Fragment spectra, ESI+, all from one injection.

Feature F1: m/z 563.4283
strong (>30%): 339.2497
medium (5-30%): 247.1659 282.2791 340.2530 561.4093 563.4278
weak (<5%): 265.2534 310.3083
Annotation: Ion formula probably C32H60NaO6+. Confidence 0.59. It comes off at 9.1 min.

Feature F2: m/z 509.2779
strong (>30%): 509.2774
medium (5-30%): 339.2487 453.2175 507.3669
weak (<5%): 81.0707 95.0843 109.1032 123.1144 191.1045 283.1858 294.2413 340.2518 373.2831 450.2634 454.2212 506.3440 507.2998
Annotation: Ion formula probably C29H43NaO4P+. Another ion of the same compound would help confirm this. It comes off at 8.2 min.

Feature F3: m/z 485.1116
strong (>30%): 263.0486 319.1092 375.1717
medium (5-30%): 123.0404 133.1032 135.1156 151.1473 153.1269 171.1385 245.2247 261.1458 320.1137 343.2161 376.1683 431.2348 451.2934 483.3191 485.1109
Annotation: Small ions: 153.1269 C10H17O+, 151.1473 C11H19+, 135.1156 C10H15+. No formula scored well. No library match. It comes off at 8.4 min.

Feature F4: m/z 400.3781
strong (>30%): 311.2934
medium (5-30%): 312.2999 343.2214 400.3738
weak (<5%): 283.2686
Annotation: Ion formula probably C24H50NO3+. Confidence 0.86. It comes off at 8.4 min.
Fragment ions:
311.2934 C20H39O2+ (loss of C4H11NO)
400.3738 C24H50NO3+ (precursor)
Structure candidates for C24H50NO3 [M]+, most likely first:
2-hydroxyethyl-dimethyl-(2-octadecanoyloxyethyl)azanium, CCCCCCCCCCCCCCCCCC(=O)OCC[N+](C)(C)CCO 45%
none of these 55%

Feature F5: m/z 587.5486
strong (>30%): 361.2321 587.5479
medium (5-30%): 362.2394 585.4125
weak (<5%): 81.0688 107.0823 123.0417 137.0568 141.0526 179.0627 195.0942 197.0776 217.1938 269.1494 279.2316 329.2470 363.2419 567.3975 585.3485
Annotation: The ion is C36H72N2NaO2+. Another ion of the same compound would help confirm this. It comes off at 9.1 min.

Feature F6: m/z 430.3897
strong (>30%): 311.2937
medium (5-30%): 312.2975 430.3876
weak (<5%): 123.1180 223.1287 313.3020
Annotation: [M]+ of C25H52NO4; a weak lead is bis(2-hydroxyethyl)-methyl-(2-octadecanoyloxyethyl)azanium, CCCCCCCCCCCCCCCCCC(=O)OCC[N+](C)(CCO)CCO or something close to it. Confidence 0.62. It comes off at 8.1 min.
Fragment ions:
311.2937 C20H39O2+
430.3876 C25H52NO4+ (precursor)
Structure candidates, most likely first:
bis(2-hydroxyethyl)-methyl-(2-octadecanoyloxyethyl)azanium, CCCCCCCCCCCCCCCCCC(=O)OCC[N+](C)(CCO)CCO as [M]+ 62%
2-(2-prop-2-enoxyethoxy)ethyl octadecanoate, C=CCOCCOCCOC(=O)CCCCCCCCCCCCCCCCC as [M+NH4]+ 4%
2-[2-[2-(methylamino)ethoxy]ethoxy]ethyl octadecanoate, CCCCCCCCCCCCCCCCCC(=O)OCCOCCOCCNC as [M+H]+ 3%
none of these 31%

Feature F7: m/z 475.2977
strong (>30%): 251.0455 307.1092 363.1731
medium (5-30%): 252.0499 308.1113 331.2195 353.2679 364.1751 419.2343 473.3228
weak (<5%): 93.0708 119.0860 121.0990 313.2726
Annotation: Ion formula probably C28H44O4P+. This scan alone may not settle the call. It comes off at 8.5 min.

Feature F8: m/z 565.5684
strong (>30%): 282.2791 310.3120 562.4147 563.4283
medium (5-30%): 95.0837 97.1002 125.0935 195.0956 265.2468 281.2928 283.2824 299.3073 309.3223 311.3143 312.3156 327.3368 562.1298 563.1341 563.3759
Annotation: The ion is C36H73N2O2+. This scan alone may not settle the call. It comes off at 9.0 min.

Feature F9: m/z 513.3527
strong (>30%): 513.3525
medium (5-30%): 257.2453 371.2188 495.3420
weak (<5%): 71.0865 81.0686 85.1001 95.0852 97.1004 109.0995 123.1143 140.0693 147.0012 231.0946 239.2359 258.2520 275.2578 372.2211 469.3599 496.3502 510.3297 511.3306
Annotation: Neutral losses: CO2 to 469.3599. Small ions: 97.1004 C7H13+, 95.0852 C7H11+, 85.1001 C6H13+, 81.0686 C6H9+. No formula scored well. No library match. It comes off at 9.0 min.

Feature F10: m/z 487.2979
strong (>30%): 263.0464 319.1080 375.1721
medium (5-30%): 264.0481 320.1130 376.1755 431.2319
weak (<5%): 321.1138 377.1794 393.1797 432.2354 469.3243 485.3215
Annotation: Ion formula probably C29H44O4P+. It comes off at 8.3 min.

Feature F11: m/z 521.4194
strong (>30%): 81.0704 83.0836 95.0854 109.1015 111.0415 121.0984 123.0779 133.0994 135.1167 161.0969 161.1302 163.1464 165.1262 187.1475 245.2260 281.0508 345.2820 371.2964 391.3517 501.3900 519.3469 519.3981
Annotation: Ion formula probably C32H57O5+. It comes off at 9.0 min.

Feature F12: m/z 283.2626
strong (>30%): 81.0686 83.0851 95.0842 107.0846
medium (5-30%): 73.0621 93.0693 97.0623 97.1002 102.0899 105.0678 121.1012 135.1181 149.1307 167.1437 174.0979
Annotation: Tentatively the lipid FA 18:1 (C18H34O2, [M+H]+). Confidence 0.57. It comes off at 9.1 min.
Fragment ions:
81.0686 C6H9+
83.0851 C6H11+
93.0693 C7H9+
95.0842 C7H11+
97.1002 C7H13+
105.0678 C8H9+
107.0846 C8H11+
121.1012 C9H13+
149.1307 C11H17+

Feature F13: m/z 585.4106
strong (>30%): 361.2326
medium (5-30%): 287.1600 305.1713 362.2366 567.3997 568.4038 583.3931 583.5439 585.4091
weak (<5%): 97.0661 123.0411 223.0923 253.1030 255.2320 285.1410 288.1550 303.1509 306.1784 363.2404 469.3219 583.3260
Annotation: No formula scored well. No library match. It comes off at 9.2 min.

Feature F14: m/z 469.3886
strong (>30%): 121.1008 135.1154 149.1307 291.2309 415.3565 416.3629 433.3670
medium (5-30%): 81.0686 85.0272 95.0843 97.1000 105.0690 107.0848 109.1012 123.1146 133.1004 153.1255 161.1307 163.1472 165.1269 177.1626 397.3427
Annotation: Ion formula probably C28H53O5+. This scan alone may not settle the call. Confidence 0.69. It comes off at 9.0 min.
Fragment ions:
81.0686 C6H9+
85.0272 C4H5O2+
95.0843 C7H11+
97.1000 C7H13+
105.0690 C8H9+
107.0848 C8H11+
109.1012 C8H13+
121.1008 C9H13+
123.1146 C9H15+
133.1004 C10H13+
135.1154 C10H15+
149.1307 C11H17+
153.1255 C10H17O+
161.1307 C12H17+
163.1472 C12H19+
165.1269 C11H17O+
177.1626 C13H21+
397.3427 C28H45O+ (loss of H8O4)
433.3670 C28H49O3+ (loss of 2 H2O)

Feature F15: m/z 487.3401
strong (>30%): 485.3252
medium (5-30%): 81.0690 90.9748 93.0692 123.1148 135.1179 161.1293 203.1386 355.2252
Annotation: Ion formula probably C30H47O5+. It comes off at 8.1 min.

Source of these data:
Source: Homo sapiens
Acquired on: maXis
Preparation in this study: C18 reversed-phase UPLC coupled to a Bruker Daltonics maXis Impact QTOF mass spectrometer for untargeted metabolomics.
Method: C18 RP-UPLC, Bruker maXis Impact
Data set: ONR Fecal match - ONR Plasma match
